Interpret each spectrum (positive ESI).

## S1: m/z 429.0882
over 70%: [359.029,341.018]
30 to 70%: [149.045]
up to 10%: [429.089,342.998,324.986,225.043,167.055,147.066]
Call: Reads as siloxane background ion. Retention time: 21.8 min.

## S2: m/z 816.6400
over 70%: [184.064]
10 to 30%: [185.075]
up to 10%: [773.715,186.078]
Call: Tentative composition C46H89NO8P+. The selected precursor is its M+2 isotope peak. Retention time: 22.4 min.

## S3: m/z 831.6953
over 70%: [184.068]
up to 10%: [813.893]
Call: Tentative composition C47H96N2O7P+. Retention time: 22.6 min.

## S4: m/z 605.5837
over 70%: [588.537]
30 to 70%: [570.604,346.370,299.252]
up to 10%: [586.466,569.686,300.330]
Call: Reads as inorganic or metal-containing ion. A better scan would help confirm this. Retention time: 22.7 min.

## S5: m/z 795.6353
over 70%: [612.569]
30 to 70%: [736.562 [C41H80NNaO6P+]]
10 to 30%: [146.982 [C2H5NaO4P+]]
up to 10%: [590.589,572.577]
Call: Likely formula C44H89N2O6P ([M+Na]+, ion C44H89N2NaO6P+). Class: Sphingolipids. Retention time: 22.8 min.

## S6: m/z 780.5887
over 70%: [392.279 [C23H38NO4+]]
30 to 70%: [389.334]
10 to 30%: [762.619]
up to 10%: [639.605,392.904]
Call: Tentative composition C45H83NO7P+. Retention time: 22.8 min.

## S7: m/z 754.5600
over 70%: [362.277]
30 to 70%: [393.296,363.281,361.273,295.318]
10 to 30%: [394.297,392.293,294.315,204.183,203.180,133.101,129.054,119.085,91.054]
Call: By mass alone: 133.101 C10H13+, 119.085 C9H11+, 91.054 C7H7+. Possible markers: 91.054 (benzyl or tropylium). Retention time: 22.0 min.

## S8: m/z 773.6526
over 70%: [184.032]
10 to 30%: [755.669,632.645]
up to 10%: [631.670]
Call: A weak lead: SM 39:1;O2, C44H89N2O6P, [M+H]+. A better scan would help confirm this. Retention time: 22.5 min.

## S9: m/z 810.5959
over 70%: [627.532,146.982 [C2H5NaO4P+]]
30 to 70%: [605.551 [C39H73O4+],184.074]
10 to 30%: [751.524 [C41H77NaO8P+],628.537]
up to 10%: [810.599 [precursor],752.531,606.555,467.254 [C23H41NaO6P+],265.253]
Call: Tentative composition C44H86NNaO8P+. A better scan would help confirm this. Retention time: 22.1 min.

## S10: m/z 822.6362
over 70%: [184.075 [C12H10NO+]]
10 to 30%: [763.679]
up to 10%: [793.582,762.741,681.686]
Call: Likely formula C48H88NO7P ([M+H]+, ion C48H89NO7P+). Class: Glycerophospholipids. A better scan would help confirm this. Retention time: 22.4 min.

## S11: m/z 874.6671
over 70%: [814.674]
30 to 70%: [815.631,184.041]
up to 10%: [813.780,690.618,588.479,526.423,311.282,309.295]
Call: Tentative composition C52H93NO7P+. A better scan would help confirm this. Retention time: 23.0 min.

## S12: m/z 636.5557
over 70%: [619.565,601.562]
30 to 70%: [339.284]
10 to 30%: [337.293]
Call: Tentative composition C39H74NO5+. A better scan would help confirm this. Much of the strong signal is not assigned to this ion. Retention time: 22.5 min.

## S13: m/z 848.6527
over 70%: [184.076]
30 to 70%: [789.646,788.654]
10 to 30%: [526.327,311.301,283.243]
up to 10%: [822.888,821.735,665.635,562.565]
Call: Likely the lipid PC O-42:6 (C50H90NO7P, [M+H]+). Retention time: 22.9 min.

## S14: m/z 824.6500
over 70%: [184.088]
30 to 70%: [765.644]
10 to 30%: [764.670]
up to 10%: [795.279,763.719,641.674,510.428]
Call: Likely formula C48H90NO7P ([M+H]+, ion C48H91NO7P+). A better scan would help confirm this. Retention time: 22.7 min.

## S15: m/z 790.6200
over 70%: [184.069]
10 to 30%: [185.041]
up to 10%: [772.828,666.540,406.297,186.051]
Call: Tentative composition C47H84NO8+. A better scan would help confirm this. Much of the strong signal is not assigned to this ion. Retention time: 22.3 min.

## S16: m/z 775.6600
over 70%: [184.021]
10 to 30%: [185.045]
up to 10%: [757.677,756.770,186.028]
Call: Tentative composition C44H90N2O6P+. The selected precursor is its M+2 isotope peak. Retention time: 22.9 min.

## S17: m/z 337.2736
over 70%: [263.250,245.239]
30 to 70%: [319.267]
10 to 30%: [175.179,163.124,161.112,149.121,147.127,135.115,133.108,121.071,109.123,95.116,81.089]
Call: Tentative composition C21H37O3+. A better scan would help confirm this. Retention time: 22.6 min.

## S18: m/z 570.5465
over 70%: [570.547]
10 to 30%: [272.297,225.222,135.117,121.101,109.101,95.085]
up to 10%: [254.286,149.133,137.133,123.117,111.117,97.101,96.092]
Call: By mass alone: 149.133 C11H17+, 137.133 C10H17+, 135.117 C10H15+, 123.117 C9H15+, 121.101 C9H13+, 111.117 C8H15+, 109.101 C8H13+, 97.101 C7H13+, 95.085 C7H11+. Retention time: 22.7 min.

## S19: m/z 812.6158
over 70%: [752.574 [C44H81O7P+•],184.065]
30 to 70%: [753.577]
10 to 30%: [628.655]
up to 10%: [754.702,751.603 [C45H84O6P+],688.592,687.663,629.632]
Call: Tentative composition C46H87NO8P+. Retention time: 22.0 min.

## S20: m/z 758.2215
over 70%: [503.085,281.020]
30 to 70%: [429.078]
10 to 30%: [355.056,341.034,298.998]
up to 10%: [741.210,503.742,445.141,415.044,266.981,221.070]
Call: Reads as siloxane background ion. A better scan would help confirm this. Retention time: 22.9 min.

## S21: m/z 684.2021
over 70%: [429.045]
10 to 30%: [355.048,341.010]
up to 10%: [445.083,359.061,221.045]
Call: Reads as siloxane background ion. A better scan would help confirm this. Retention time: 21.8 min.

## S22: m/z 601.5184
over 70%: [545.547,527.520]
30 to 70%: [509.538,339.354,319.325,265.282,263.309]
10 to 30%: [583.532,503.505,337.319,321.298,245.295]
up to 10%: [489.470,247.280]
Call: Tentative composition C39H69O4+. A better scan would help confirm this. Retention time: 22.5 min.

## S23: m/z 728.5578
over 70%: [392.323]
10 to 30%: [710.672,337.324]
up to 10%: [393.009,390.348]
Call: The ion is C41H79NO7P+. A better scan would help confirm this. Retention time: 22.1 min.

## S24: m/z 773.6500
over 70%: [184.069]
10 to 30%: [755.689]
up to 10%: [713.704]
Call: Tentative composition C44H90N2O6P+. Retention time: 23.0 min.

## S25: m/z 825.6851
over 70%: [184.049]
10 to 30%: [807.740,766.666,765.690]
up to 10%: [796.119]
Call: The ion is C48H94N2O6P+. A better scan would help confirm this. Retention time: 22.9 min.

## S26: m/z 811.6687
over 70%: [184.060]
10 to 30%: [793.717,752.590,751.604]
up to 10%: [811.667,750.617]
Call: Tentative composition C47H92N2O6P+. A better scan would help confirm this. Retention time: 22.5 min.

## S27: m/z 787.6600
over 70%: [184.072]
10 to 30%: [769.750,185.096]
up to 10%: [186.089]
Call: Tentative composition C45H90N2O6P+. The selected precursor is its M+2 isotope peak. Retention time: 22.3 min.

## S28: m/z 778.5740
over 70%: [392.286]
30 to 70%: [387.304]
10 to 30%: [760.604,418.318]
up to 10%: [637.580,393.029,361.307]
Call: Tentative composition C45H81NO7P+. A better scan would help confirm this. Retention time: 22.0 min.

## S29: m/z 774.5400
over 70%: [184.074 [C5H15NO4P+]]
10 to 30%: [731.499 [C43H72O7P+],633.523,185.077,164.009]
up to 10%: [651.532,611.540,463.222 [C25H36O6P+],307.300 [C21H39O+],186.078,145.998,125.000,120.966]
Call: Tentative composition C45H77NO7P+. A better scan would help confirm this. Retention time: 22.0 min.

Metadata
Mass spectrometer: LTQ Velos ETD
Study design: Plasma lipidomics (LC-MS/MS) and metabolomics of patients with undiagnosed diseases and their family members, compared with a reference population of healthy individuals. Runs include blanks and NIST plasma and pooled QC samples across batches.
Preparation in this study: Plasma extracted with MPLEx (chloroform/methanol 2:1); lipids analysed by UPLC CSH column, ESI positive mode, Velos-ETD Orbitrap with HCD/CID fragmentation.
Sample: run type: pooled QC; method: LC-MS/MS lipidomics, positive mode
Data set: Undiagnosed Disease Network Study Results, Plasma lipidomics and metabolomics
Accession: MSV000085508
